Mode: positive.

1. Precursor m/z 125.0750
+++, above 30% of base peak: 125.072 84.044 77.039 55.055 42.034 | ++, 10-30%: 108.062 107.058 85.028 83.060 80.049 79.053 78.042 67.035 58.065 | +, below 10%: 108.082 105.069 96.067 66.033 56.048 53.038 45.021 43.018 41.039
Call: Unassigned. RT 2.6 min.

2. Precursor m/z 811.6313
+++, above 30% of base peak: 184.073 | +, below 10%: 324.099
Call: Best ion formula, uncertain: C46H88N2O7P+. Class: Glycerophospholipids. RT 2.6 min.
Assigned peaks: 184.073 = C5H15NO4P+

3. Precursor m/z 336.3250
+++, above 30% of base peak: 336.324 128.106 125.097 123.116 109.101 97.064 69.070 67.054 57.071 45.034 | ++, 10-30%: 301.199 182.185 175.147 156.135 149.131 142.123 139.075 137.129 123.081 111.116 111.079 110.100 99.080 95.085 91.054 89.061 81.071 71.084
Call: Best ion formula, uncertain: C22H42NO+. RT 2.6 min.
Assigned peaks: 45.034 = C2H5O+; 57.071 = C4H9+; 67.054 = C5H7+; 69.070 = C5H9+; 71.084 = C5H11+; 81.071 = C6H9+; 91.054 = C7H7+; 95.085 = C7H11+; 97.064 = C6H9O+; 99.080 = C6H11O+; 109.101 = C8H13+; 111.079 = C7H11O+; 111.116 = C8H15+; 123.081 = C8H11O+; 123.116 = C9H15+; 125.097 = C8H13O+; 128.106 = C7H14NO+; 142.123 = C8H16NO+; 175.147 = C13H19+; 336.324 = C22H42NO+ precursor

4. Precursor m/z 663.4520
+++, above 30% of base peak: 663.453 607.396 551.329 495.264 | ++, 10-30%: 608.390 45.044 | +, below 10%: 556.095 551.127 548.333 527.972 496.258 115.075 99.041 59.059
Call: Ion formula C42H64O4P+; adduct and structure open. A better scan would help confirm this. RT 2.7 min.

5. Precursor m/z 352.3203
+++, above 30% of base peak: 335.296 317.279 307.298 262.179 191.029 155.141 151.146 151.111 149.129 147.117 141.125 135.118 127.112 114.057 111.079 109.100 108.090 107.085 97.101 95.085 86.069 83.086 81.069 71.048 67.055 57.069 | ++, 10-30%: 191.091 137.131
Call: Best ion formula, uncertain: C22H42NO2+. RT 2.7 min.

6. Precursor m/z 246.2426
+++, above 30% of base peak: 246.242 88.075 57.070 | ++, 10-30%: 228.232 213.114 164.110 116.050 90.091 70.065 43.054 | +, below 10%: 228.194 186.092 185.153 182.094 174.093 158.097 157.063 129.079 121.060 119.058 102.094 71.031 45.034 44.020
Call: Ion formula C14H32NO2+; adduct and structure open. RT 2.7 min.
Candidates, with the chance of each: Myristic acid, CCCCCCCCCCCCCC(=O)O as [M+NH4]+: 0.30; 2-[decyl(2-hydroxyethyl)amino]ethanol, CCCCCCCCCCN(CCO)CCO as [M+H]+: 0.05; none of these: 0.65
Assigned peaks: 43.054 = C3H7+; 45.034 = C2H5O+; 57.070 = C4H9+; 70.065 = C4H8N+; 88.075 = C4H10NO+; 90.091 = C4H12NO+; 228.232 = C14H30NO+ (loss of H2O); 246.242 = C14H32NO2+ precursor

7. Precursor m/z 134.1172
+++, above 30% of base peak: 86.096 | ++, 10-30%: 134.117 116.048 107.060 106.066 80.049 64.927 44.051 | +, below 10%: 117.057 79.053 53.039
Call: Ion formula C6H16NO2+; adduct and structure open. A better scan would help confirm this. RT 2.7 min.

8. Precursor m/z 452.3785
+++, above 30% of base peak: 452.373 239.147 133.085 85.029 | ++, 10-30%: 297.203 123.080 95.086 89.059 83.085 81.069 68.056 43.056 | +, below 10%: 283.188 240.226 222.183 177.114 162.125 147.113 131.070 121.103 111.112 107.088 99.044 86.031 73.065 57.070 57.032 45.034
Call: Low-mass fragments fit 95.086 C7H11+, 89.059 C4H9O2+, 85.029 C4H5O2+, 83.085 C6H11+, 57.070 C4H9+, 45.034 C2H5O+. RT 2.9 min.

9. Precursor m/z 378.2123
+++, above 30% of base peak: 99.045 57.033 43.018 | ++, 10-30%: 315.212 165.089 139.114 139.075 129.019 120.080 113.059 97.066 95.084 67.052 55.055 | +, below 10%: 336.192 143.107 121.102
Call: Best ion formula, uncertain: C17H32NO8+. The call may need more than this one scan. RT 3.0 min.
Assigned peaks: 43.018 = C2H3O+; 55.055 = C4H7+; 57.033 = C3H5O+; 95.084 = C7H11+; 97.066 = C6H9O+; 99.045 = C5H7O2+; 113.059 = C6H9O2+; 121.102 = C9H13+; 129.019 = C5H5O4+; 139.075 = C8H11O2+; 143.107 = C8H15O2+

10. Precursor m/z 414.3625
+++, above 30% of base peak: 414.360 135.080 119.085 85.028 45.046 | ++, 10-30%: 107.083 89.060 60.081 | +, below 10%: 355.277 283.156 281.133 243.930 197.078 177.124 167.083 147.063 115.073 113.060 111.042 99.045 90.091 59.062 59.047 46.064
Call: Low-mass fragments fit 119.085 C9H11+, 90.091 C4H12NO+, 89.060 C4H9O2+, 85.028 C4H5O2+, 60.081 C3H10N+, 59.062 C2H7N2+. RT 3.0 min.

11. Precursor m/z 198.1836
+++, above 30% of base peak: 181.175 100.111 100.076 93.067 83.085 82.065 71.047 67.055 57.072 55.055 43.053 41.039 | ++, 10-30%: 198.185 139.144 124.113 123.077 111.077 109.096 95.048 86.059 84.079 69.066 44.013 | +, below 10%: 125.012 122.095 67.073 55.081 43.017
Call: Low-mass fragments fit 124.113 C8H14N+, 100.111 C6H14N+, 86.059 C4H8NO+, 84.079 C5H10N+, 83.085 C6H11+, 82.065 C5H8N+, 43.053 C3H7+, 43.017 C2H3O+, 41.039 C3H5+. RT 3.1 min.

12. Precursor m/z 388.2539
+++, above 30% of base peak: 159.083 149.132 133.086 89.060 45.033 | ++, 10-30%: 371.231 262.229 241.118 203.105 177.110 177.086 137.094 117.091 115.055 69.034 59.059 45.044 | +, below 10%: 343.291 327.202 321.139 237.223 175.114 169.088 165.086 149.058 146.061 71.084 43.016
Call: [M+NH4]+ of C16H34O9, probably Octaethylene glycol, OCCOCCOCCOCCOCCOCCOCCOCCO. RT 3.1 min.
Candidates for C16H34O9 [M+NH4]+, with the chance of each: Octaethylene glycol, OCCOCCOCCOCCOCCOCCOCCOCCO: 0.82; none of these: 0.18
Assigned peaks: 45.033 = C2H5O+; 69.034 = C4H5O+; 71.084 = C5H11+; 89.060 = C4H9O2+ (*CCOCCO); 115.055 = C9H7+; 117.091 = C6H13O2+; 133.086 = C6H13O3+ (*CCOCCOCCO); 149.132 = C11H17+; 203.105 = C13H15O2+; 327.202 = C14H31O8+ (*OCCOCCOCCOCCOCCOCCOCCO)

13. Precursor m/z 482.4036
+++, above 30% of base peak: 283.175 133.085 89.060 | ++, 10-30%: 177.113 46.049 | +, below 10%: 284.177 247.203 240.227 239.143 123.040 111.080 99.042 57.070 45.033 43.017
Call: C25H56NO7+; most likely C25H52O7 as [M+NH4]+. No structure assigned. RT 3.1 min.
Candidates for C25H52O7 [M+NH4]+, with the chance of each: CCCCCCCCCCCCCOCCOCCOCCOCCOCCOCCO: 0.13; CCCCCCCCCCCC(C)OCCOCCOCCOCCOCCOCCO (in silico): 0.07; none of these: 0.80
Assigned peaks: 43.017 = C2H3O+; 45.033 = C2H5O+; 57.070 = C4H9+; 111.080 = C7H11O+; 283.175 = C12H27O7+

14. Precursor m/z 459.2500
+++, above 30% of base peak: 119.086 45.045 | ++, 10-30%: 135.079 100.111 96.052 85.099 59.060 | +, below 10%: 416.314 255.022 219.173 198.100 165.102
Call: Low-mass fragments fit 119.086 C9H11+, 100.111 C6H14N+, 59.060 C2H7N2+. RT 3.1 min.

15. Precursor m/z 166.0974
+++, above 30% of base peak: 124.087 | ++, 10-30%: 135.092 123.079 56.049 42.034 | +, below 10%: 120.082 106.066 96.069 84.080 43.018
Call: C8H12N3O+; most likely C8H11N3O as [M+H]+. No structure assigned. RT 3.1 min.
Assigned peaks: 42.034 = C2H4N+; 43.018 = C2H3O+; 56.049 = C3H6N+; 84.080 = C5H10N+ (loss of C3H2N2O); 123.079 = C6H9N3+•; 124.087 = C6H10N3+ (loss of C2H2O)

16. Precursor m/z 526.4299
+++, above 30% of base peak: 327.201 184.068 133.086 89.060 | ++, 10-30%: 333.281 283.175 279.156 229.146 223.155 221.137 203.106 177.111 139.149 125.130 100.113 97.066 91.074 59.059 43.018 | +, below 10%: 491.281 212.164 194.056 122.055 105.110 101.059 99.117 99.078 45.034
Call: Low-mass fragments fit 139.149 C10H19+, 100.113 C6H14N+, 99.117 C7H15+, 97.066 C6H9O+, 91.074 C4H11O2+, 89.060 C4H9O2+, 59.059 C2H7N2+, 45.034 C2H5O+, 43.018 C2H3O+. RT 3.2 min.

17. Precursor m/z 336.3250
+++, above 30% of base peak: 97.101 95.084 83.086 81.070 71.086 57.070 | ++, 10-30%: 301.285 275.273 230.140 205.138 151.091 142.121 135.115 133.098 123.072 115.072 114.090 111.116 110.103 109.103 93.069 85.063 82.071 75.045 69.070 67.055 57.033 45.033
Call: Best ion formula, uncertain: C22H42NO+. The call may need more than this one scan. RT 3.3 min.
Assigned peaks: 45.033 = C2H5O+; 57.033 = C3H5O+; 57.070 = C4H9+; 67.055 = C5H7+; 69.070 = C5H9+; 71.086 = C5H11+; 81.070 = C6H9+; 83.086 = C6H11+; 93.069 = C7H9+; 95.084 = C7H11+; 97.101 = C7H13+; 111.116 = C8H15+; 275.273 = C20H35+ (loss of C2H7NO)

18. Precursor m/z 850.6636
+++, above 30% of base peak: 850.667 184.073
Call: C50H93NO7P+; most likely C50H92NO7P as [M+H]+. No structure assigned. RT 3.3 min.
Assigned peaks: 184.073 = C5H15NO4P+; 850.667 = C50H93NO7P+ precursor

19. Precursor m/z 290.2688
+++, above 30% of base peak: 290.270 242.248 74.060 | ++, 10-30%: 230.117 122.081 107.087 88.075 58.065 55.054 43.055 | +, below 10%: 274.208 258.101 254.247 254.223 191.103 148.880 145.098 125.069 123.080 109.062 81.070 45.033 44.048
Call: Best ion formula, uncertain: C16H36NO3+. RT 3.3 min.
Assigned peaks: 43.055 = C3H7+; 45.033 = C2H5O+; 55.054 = C4H7+; 58.065 = C3H8N+; 74.060 = C3H8NO+; 81.070 = C6H9+; 88.075 = C4H10NO+; 122.081 = C4H12NO3+; 123.080 = C8H11O+; 242.248 = C15H32NO+ (loss of CH4O2); 254.247 = C16H32NO+ (loss of 2 H2O); 290.270 = C16H36NO3+ precursor

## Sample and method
Species: Homo sapiens
Instrument: 6545 Q-TOF LC/MS
Dose: 2 uL injection
Dataset: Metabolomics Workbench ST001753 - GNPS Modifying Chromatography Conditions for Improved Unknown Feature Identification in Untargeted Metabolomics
Keywords: GNPS
